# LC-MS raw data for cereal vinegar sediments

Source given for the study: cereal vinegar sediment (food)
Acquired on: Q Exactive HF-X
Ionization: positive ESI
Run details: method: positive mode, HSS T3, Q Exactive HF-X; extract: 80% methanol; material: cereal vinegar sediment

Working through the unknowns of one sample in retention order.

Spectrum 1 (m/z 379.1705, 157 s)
- 69.034 (171) = C4H5O+
- 70.066 (187) = C4H8N+
- 72.081 (225) = C4H10N+
- 81.034 (182) = C5H5O+
- 84.045 (434) = C4H6NO+
- 85.029 (280) = C4H5O2+
- 88.040 (250) = C3H6NO2+
- 97.029 (374) = C5H5O2+
- 102.055 (218) = C4H8NO2+
- 111.044 (188) = C6H7O2+
- 127.040 (322) = C6H7O3+
- 128.070 (172) = C6H10NO2+
- 130.050 (231) = C5H8NO3+
- 132.065 (186) = C5H10NO3+
- 139.087 (286) = C7H11N2O+
- 157.035 (186) = C3H9O7+
- 163.018 (174)
- 187.019 (611)
- 187.072 (619) = C7H11N2O4+
- 199.019 (510)
- 199.107 (310)
- 216.122 (221)
- 217.119 (999) = C9H17N2O4+
- 229.030 (406)
- 235.120 (637)
- 238.070 (181)
- 259.002 (264)
- 263.070 (234)
- 275.034 (195)
- 277.013 (176)
- 295.130 (403) = C14H19N2O5+ loss of CH8O4
- 299.130 (219)
- 313.127 (196) = C10H21N2O9+ loss of C5H6
- 343.149 (178)
- 361.162 (495) = C15H25N2O8+ loss of H2O
- 362.142 (197)
Result: Ion formula probably C15H27N2O9+. Estimated probability 0.57.

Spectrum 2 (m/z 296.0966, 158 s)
- 56.050 (156) = C3H6N+
- 69.034 (222) = C4H5O+
- 70.066 (186) = C4H8N+
- 72.082 (223) = C4H10N+
- 81.034 (419) = C5H5O+
- 84.045 (205) = C4H6NO+
- 84.081 (167) = C5H10N+
- 85.029 (238) = C4H5O2+
- 88.040 (662) = C3H6NO2+
- 95.061 (176)
- 97.029 (225) = C5H5O2+
- 99.045 (145) = C5H7O2+
- 104.053 (145)
- 106.049 (372)
- 127.040 (378) = C6H7O3+
- 133.032 (179)
- 135.028 (750)
- 136.062 (165)
- 136.076 (196) = C8H10NO+
- 138.055 (163) = C7H8NO2+
- 143.058 (135)
- 150.058 (185)
- 150.092 (203) = C9H12NO+
- 152.055 (779)
- 153.041 (237)
- 164.054 (155)
- 164.119 (140)
- 184.061 (203) = C8H10NO4+
- 202.071 (143) = C8H12NO5+ loss of C2H6O4
- 214.071 (141)
- 218.119 (231)
- 220.082 (156) = C8H14NO6+ loss of C2H4O3
- 232.080 (408)
- 234.126 (163)
- 250.092 (330) = C9H16NO7+ loss of CH2O2
- 278.088 (999) = C10H16NO8+ loss of H2O
Result: Ion formula probably C10H18NO9+. Another ion of the same compound would help confirm this. Estimated probability 0.63.

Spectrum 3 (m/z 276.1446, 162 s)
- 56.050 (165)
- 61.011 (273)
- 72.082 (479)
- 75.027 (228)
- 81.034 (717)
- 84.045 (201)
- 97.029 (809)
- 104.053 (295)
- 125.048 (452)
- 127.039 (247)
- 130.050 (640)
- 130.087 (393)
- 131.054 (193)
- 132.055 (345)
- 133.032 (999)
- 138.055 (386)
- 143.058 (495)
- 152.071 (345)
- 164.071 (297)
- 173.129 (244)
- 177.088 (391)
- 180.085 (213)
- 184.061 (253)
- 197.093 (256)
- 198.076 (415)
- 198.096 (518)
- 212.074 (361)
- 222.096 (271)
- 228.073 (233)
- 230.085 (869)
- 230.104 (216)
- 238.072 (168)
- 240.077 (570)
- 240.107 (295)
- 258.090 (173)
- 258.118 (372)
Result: Ion formula probably C12H22NO6+. Another ion of the same compound would help confirm this.

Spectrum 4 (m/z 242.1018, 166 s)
- 70.066 (23)
- 72.081 (26)
- 81.034 (999) = C5H5O+
- 84.045 (61) = C4H6NO+
- 85.029 (63) = C4H5O2+
- 112.040 (157) = C5H6NO2+
- 126.055 (25)
- 130.050 (52) = C5H8NO3+
- 152.071 (26)
- 154.051 (29)
- 178.087 (28)
- 180.102 (29)
- 196.061 (37)
- 196.096 (55)
- 206.082 (20)
- 214.109 (20)
- 224.059 (74)
- 224.095 (128)
Result: Ion C11H16NO5+, likely [M+H]+ of C11H15NO5; structure open. Estimated probability 0.85.
Chance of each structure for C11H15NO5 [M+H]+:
- 0.07 O=C(O)CCCC(NCc1ccco1)C(=O)O
- 0.05 CC(=O)OC(C)C(NCc1ccco1)C(=O)O
- 0.88 something else

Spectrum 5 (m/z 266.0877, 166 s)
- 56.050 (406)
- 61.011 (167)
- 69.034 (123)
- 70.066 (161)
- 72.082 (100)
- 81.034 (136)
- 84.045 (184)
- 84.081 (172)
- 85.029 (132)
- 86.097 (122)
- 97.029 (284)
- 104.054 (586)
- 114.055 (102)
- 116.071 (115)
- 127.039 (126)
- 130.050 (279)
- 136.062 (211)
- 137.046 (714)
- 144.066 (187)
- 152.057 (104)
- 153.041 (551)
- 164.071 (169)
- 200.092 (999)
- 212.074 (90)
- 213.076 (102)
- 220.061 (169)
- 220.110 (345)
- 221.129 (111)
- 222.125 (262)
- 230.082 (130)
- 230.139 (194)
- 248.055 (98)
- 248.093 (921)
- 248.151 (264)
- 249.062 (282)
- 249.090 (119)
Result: Precursor loses NH3 to 249.062, C5H7NO3 to 137.046. By mass alone: 144.066 C6H10NO3+, 137.046 C5H5N4O+, 130.050 C5H8NO3+, 127.039 C6H7O3+, 116.071 C5H10NO2+, 114.055 C5H8NO2+, 97.029 C5H5O2+, 85.029 C4H5O2+, 84.045 C4H6NO+, 72.082 C4H10N+, 70.066 C4H8N+, 69.034 C4H5O+, 56.050 C3H6N+. No confident formula. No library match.

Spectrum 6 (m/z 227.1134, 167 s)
- 70.066 (194) = C4H8N+
- 81.034 (78) = C5H5O+
- 84.045 (571) = C4H6NO+
- 85.048 (117)
- 86.097 (79) = C5H12N+
- 88.040 (44) = C3H6NO2+
- 96.045 (103) = C5H6NO+
- 97.029 (999) = C5H5O2+
- 98.032 (847)
- 110.072 (114) = C5H8N3+
- 114.056 (71) = C5H8NO2+
- 115.059 (62)
- 116.071 (331) = C5H10NO2+
- 130.050 (925) = C5H8NO3+ loss of C4H7N3
- 131.054 (783)
- 132.054 (38)
- 142.050 (97) = C6H8NO3+ loss of C3H7N3
- 143.054 (86)
- 156.077 (614) = C6H10N3O2+ loss of C3H5NO
- 162.035 (97)
- 163.087 (49)
- 164.070 (55)
- 166.062 (52) = C7H8N3O2+ loss of C2H7NO
- 168.066 (47) = C8H10NO3+ loss of CH5N3
- 179.046 (53)
- 179.081 (133)
- 180.066 (65)
- 181.071 (168)
- 181.095 (113)
- 182.079 (52)
- 191.082 (70)
- 192.066 (48)
- 197.092 (142)
- 209.064 (54)
- 209.094 (214)
- 210.076 (310)
Result: Tentatively Alanylhistidine, CC(N)C(=O)NC(Cc1cnc[nH]1)C(=O)O or a related isomer (C9H14N4O3, [M+H]+). Likely class: Carboxylic acids and derivatives. Estimated probability 0.50.
Chance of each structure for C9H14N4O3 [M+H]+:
- 0.16 Alanylhistidine, CC(N)C(=O)NC(Cc1cnc[nH]1)C(=O)O
- 0.84 something else

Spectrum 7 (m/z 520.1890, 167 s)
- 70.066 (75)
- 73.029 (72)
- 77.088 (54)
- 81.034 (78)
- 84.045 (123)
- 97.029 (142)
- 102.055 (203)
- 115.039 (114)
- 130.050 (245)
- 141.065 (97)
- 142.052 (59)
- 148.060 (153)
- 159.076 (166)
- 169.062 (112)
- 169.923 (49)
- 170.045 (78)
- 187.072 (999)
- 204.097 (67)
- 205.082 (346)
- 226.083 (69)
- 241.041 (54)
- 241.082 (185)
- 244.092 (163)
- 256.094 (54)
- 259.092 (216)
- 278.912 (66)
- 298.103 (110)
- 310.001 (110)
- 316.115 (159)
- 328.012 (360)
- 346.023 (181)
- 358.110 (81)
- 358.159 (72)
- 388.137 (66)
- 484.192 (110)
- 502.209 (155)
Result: By mass alone: 169.062 C7H9N2O3+, 130.050 C5H8NO3+, 115.039 C5H7O3+, 102.055 C4H8NO2+, 97.029 C5H5O2+, 84.045 C4H6NO+, 81.034 C5H5O+, 73.029 C3H5O2+, 70.066 C4H8N+. No confident formula. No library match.

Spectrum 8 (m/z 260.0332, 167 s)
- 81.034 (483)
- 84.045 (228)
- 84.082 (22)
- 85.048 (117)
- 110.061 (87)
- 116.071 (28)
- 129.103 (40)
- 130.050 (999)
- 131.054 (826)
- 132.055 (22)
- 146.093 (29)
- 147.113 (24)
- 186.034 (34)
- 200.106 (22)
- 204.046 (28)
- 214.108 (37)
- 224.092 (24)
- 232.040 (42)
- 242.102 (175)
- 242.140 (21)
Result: By mass alone: 130.050 C5H8NO3+, 110.061 C6H8NO+, 84.045 C4H6NO+, 81.034 C5H5O+. No confident formula. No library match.
